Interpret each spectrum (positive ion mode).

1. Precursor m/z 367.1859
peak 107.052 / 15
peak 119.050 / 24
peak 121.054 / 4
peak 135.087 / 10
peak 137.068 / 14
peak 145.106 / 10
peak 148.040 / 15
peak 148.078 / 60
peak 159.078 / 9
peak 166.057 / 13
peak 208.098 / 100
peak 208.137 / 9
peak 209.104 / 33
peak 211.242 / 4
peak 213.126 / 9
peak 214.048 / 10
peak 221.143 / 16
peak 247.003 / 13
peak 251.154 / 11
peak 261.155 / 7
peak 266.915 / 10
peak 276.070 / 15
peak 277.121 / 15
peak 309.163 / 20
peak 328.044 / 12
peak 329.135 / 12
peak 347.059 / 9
Likely formula C18H26N2O6 ([M+H]+, ion C18H27N2O6+). Retention 3.0 min.

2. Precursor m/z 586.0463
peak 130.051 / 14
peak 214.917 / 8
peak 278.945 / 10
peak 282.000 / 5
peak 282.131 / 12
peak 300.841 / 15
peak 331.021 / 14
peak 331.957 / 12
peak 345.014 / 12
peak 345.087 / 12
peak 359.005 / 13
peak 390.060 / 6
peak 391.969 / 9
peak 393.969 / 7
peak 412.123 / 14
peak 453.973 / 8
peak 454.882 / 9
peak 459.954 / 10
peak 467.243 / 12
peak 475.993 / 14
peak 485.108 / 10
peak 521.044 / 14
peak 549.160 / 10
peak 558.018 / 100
Precursor loses C2H4 to 558.018. Small ions: 130.051 C5H8NO3+. Retention 3.4 min.

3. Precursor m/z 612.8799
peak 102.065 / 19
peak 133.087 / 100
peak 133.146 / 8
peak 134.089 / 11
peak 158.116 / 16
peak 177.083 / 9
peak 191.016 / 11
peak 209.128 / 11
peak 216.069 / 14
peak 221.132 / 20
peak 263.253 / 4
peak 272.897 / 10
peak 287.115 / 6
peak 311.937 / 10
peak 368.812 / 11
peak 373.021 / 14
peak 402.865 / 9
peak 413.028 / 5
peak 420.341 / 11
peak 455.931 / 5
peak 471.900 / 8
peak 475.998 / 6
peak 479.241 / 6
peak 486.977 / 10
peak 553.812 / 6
Small ions: 133.146 C5H17N4+, 102.065 C3H8N3O+. Retention 3.9 min.

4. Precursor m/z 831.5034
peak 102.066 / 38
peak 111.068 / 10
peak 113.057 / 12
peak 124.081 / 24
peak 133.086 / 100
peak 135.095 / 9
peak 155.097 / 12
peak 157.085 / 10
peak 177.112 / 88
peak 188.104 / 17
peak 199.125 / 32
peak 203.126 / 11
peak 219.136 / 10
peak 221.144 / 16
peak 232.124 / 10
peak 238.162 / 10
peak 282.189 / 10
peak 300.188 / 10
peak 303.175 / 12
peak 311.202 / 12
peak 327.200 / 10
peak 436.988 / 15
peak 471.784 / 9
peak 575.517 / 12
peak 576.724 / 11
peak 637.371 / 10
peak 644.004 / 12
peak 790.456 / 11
No annotation. Retention 4.6 min.

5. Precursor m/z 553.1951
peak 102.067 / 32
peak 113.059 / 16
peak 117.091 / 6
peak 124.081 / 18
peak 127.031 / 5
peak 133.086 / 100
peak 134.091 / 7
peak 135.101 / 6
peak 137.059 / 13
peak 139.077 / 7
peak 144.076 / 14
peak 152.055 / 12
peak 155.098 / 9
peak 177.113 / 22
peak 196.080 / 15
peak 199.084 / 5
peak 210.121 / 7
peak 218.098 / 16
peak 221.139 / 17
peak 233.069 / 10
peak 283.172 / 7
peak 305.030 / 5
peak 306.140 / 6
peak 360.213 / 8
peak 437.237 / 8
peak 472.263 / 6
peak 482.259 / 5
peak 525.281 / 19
Small ions: 144.076 C5H10N3O2+, 135.101 C6H15O3+. Retention 4.6 min.

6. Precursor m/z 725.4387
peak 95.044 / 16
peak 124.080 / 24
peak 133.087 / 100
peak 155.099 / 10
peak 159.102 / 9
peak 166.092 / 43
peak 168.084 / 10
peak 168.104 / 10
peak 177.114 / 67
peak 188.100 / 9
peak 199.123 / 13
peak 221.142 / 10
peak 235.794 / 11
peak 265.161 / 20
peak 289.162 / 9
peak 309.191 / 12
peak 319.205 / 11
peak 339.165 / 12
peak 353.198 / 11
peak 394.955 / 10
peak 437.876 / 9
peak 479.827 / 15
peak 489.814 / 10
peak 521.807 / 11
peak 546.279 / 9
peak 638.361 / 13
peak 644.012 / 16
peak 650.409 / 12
Precursor loses C2H5NO2 to 650.409. Small ions: 133.087 C6H13O3+. Often a marker: 133.087 (polyethylene glycol unit); isomers are possible. Retention 4.7 min.

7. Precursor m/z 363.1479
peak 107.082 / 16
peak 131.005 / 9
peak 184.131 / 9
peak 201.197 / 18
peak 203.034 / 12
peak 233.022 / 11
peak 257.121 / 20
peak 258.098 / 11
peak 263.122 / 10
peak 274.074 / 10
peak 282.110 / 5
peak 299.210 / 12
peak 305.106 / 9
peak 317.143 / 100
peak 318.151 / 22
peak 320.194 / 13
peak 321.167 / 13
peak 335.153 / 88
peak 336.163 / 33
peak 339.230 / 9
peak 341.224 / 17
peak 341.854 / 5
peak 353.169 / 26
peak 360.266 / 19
Precursor loses CO to 335.153, CH2O2 to 317.143. Retention 5.7 min.

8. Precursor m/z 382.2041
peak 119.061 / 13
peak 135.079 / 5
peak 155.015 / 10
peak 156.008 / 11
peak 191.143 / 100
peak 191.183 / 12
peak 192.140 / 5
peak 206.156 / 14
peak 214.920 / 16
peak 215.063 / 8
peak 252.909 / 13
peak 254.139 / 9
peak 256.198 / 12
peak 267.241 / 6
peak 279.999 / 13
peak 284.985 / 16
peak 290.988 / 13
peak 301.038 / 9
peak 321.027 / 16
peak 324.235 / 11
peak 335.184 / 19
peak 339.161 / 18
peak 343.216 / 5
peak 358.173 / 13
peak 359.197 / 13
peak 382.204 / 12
Tentative composition C20H32NO4S+. Retention 6.5 min.

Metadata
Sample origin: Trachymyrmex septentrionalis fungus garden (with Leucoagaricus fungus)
Instrument: maXis
Run details: health: healthy; setting: Georgia (colony collection site); latitude and longitude as deposited: 33.08 N, 81.77 W; extract: dichloromethane-methanol 2:1; method: UPLC C18 reversed phase, maXis Q-TOF, ESI positive; material: fungus garden
Dataset: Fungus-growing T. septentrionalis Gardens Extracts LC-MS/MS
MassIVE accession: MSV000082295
